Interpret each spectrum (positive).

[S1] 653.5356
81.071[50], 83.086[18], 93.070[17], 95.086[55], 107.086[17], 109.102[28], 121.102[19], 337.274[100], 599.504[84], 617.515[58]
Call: Tentative composition C39H73O7+. Eluted at 6.0 min.
Annotated peaks: m/z 81.071 C6H9+; m/z 83.086 C6H11+; m/z 93.070 C7H9+; m/z 95.086 C7H11+; m/z 107.086 C8H11+; m/z 109.102 C8H13+; m/z 121.102 C9H13+; m/z 337.274 C21H37O3+; m/z 599.504 C39H67O4+ (3 H2O lost); m/z 617.515 C39H69O5+ (2 H2O lost)

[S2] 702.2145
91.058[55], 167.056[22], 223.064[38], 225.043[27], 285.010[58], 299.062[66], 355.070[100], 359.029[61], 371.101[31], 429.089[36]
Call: Likely siloxane background ion. (p = 0.95). Eluted at 6.1 min.

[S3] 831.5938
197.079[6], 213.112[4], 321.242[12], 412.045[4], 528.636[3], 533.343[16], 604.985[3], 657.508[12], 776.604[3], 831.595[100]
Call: No annotation. Eluted at 6.1 min.

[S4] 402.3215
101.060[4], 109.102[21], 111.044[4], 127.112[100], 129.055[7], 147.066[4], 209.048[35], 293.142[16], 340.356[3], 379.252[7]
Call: Likely formula C22H40O5 ([M+NH4]+, ion C22H44NO5+). (p = 0.80). Eluted at 6.2 min.
Annotated peaks: m/z 101.060 C5H9O2+; m/z 109.102 C8H13+; m/z 111.044 C6H7O2+; m/z 127.112 C8H15O+; m/z 129.055 C6H9O3+

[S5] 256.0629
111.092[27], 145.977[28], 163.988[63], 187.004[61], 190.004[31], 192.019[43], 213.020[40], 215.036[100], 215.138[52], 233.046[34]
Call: Probably not a sample metabolite as such: iron adduct ion, FeC8H16N4O2+. (p = 0.85). Eluted at 6.3 min.

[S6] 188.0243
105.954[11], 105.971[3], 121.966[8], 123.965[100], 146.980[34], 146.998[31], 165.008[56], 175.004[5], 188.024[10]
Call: Probably not a sample metabolite as such: iron adduct ion, FeC5H12N2O2+. (p = 0.81). Eluted at 6.3 min.

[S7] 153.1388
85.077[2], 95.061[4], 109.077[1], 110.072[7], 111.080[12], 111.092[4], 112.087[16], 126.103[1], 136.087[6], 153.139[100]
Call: Tentative composition C9H17N2+. The call may need more than this one scan. Eluted at 6.3 min.

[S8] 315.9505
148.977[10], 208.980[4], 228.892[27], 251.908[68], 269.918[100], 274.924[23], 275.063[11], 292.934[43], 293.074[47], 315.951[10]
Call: Likely inorganic or metal-containing ion. (p = 0.80). Eluted at 6.3 min.

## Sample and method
MS platform: Q Exactive
Study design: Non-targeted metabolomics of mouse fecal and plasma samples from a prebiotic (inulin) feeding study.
Sample metadata: run type: blank
Data set: Plasma and Fecal Samples
